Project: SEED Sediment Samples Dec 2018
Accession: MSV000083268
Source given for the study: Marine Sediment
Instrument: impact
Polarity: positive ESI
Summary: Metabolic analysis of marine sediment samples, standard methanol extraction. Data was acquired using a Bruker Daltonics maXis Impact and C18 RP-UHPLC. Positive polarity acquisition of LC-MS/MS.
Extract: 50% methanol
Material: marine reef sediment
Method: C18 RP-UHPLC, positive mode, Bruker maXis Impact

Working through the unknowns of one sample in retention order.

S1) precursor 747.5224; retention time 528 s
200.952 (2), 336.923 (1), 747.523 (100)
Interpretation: Best ion formula, uncertain: C38H76NaO12+. A better scan would help confirm this.
Peak assignments: m/z 200.952 C2HO11+; m/z 747.523 C38H76NaO12+ precursor
Ranked candidates for C38H76O12 [M+Na]+: 0.26 CCCCCCCCCCCCCCCCCC(=O)OCCOCCOCCOCCOCCOCCOCCOCCOCCOCCO; 0.74 something else

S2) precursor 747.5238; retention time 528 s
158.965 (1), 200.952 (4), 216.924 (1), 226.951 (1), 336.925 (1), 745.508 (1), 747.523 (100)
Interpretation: Best ion formula, uncertain: C38H76NaO12+. A better scan would help confirm this.

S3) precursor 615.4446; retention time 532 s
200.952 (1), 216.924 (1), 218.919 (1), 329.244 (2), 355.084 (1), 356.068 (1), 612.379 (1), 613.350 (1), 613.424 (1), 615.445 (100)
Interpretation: Reads as siloxane background ion. A better scan would help confirm this.

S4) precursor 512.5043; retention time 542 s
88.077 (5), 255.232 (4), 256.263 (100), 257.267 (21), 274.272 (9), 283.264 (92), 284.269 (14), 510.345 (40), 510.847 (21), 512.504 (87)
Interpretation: The ion is C32H66NO3+. A better scan would help confirm this.
Peak assignments: m/z 255.232 C16H31O2+; m/z 256.263 C16H34NO+; m/z 283.264 C18H35O2+; m/z 512.504 C32H66NO3+ precursor

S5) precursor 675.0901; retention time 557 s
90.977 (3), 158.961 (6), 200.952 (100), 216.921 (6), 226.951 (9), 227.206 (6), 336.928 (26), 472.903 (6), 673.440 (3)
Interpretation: Reads as inorganic or metal-containing ion.

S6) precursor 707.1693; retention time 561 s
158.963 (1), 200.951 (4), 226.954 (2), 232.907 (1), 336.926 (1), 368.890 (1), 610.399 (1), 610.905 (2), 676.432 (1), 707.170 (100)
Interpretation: Reads as siloxane background ion. A better scan would help confirm this.

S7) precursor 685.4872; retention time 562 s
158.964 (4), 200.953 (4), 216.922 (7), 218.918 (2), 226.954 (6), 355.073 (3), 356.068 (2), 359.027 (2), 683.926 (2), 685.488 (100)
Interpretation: Reads as siloxane background ion. A better scan would help confirm this.

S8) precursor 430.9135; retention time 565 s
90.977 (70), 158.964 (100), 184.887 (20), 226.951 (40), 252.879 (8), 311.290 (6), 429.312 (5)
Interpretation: Reads as salt cluster ion (C6H6O12Na7+).

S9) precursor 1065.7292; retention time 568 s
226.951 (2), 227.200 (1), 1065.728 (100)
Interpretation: Best ion formula, uncertain: C56H105O18+. Another ion of the same compound would help confirm this.

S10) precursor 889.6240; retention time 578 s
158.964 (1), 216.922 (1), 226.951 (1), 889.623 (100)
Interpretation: Best ion formula, uncertain: C46H90NaO14+. A better scan would help confirm this.

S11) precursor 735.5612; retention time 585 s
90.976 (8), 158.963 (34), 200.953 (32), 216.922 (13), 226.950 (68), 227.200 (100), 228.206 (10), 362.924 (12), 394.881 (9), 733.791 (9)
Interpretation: Best ion formula, uncertain: C40H79O11+. Another ion of the same compound would help confirm this. Much of the strong signal is not assigned to this ion.

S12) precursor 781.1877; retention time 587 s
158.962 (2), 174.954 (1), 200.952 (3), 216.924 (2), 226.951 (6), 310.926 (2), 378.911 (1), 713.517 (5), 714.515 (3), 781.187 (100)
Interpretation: Reads as siloxane background ion. A better scan would help confirm this.

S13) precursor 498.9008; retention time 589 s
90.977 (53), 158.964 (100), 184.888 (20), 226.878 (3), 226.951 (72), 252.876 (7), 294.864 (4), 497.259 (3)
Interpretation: Reads as salt cluster ion (C7H3O10F6Na6+).

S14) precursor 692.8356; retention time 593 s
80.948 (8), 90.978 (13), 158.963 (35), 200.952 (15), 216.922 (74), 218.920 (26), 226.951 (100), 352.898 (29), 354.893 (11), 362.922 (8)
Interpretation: Reads as inorganic or metal-containing ion.

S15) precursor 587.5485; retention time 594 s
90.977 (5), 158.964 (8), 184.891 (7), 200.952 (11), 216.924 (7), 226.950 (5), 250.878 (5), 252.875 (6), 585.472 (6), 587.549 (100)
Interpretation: Reads as inorganic or metal-containing ion.

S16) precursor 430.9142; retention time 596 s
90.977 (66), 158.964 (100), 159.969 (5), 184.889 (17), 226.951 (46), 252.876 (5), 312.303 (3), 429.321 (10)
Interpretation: Reads as salt cluster ion (C6H6O12Na7+).

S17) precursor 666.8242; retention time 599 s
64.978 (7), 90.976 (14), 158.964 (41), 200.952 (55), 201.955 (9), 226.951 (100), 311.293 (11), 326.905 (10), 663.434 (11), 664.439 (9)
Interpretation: Reads as inorganic or metal-containing ion.

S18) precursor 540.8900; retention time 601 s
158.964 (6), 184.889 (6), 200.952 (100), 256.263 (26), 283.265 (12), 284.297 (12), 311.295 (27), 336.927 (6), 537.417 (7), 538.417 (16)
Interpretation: Reads as inorganic or metal-containing ion.

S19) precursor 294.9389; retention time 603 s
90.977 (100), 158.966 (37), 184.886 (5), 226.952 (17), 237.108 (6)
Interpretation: Reads as inorganic or metal-containing ion.

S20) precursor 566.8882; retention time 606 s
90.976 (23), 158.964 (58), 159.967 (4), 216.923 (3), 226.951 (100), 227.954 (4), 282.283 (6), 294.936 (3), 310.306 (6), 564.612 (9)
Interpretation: Reads as inorganic or metal-containing ion.

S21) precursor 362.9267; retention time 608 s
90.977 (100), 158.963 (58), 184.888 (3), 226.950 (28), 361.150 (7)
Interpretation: Reads as inorganic or metal-containing ion.

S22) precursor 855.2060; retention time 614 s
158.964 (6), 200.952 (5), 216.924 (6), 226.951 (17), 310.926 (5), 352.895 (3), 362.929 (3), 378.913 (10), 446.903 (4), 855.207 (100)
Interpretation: Reads as siloxane background ion. A better scan would help confirm this.

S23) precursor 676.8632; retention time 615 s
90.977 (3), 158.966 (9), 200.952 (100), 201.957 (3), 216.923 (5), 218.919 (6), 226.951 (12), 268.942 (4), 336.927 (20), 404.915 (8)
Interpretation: Reads as inorganic or metal-containing ion.

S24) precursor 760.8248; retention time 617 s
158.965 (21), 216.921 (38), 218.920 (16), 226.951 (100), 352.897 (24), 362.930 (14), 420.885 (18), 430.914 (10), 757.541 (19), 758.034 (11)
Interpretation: Reads as salt cluster ion (C10H10O20ClNa12+).

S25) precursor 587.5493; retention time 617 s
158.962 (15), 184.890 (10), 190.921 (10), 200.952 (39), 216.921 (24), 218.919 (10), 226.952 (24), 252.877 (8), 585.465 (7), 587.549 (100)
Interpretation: Reads as inorganic or metal-containing ion.

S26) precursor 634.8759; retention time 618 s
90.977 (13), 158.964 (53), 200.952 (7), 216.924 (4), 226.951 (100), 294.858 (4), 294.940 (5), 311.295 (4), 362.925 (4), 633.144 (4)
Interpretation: Reads as inorganic or metal-containing ion.

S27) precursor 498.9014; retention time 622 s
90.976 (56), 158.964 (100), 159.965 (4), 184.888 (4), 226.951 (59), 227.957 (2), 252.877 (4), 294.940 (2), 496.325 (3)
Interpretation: Reads as salt cluster ion (C7H3O10F6Na6+).

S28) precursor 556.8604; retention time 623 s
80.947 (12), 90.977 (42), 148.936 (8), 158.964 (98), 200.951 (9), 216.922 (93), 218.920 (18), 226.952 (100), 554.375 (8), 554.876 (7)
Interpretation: Reads as inorganic or metal-containing ion.

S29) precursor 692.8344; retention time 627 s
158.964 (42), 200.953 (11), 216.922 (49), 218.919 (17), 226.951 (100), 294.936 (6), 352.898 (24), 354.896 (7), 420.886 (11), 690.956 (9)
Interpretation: Reads as inorganic or metal-containing ion.

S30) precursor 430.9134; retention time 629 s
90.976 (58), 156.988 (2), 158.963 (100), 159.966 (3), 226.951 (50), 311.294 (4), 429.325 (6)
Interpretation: Reads as salt cluster ion (C6H6O12Na7+).

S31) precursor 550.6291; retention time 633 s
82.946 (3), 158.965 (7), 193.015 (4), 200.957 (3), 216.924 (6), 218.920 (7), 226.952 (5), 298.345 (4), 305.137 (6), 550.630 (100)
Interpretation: Reads as inorganic or metal-containing ion.

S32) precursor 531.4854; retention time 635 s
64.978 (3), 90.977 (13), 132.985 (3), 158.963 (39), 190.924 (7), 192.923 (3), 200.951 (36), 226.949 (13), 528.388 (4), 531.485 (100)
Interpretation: Best ion formula, uncertain: C32H64N2NaO2+. Another ion of the same compound would help confirm this.

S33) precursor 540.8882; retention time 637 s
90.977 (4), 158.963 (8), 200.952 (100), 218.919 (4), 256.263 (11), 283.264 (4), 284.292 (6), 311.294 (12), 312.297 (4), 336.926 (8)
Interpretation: Reads as inorganic or metal-containing ion.

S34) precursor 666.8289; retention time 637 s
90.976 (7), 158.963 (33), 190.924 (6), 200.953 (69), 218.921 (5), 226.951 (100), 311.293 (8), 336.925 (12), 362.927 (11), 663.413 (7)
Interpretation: Reads as inorganic or metal-containing ion.
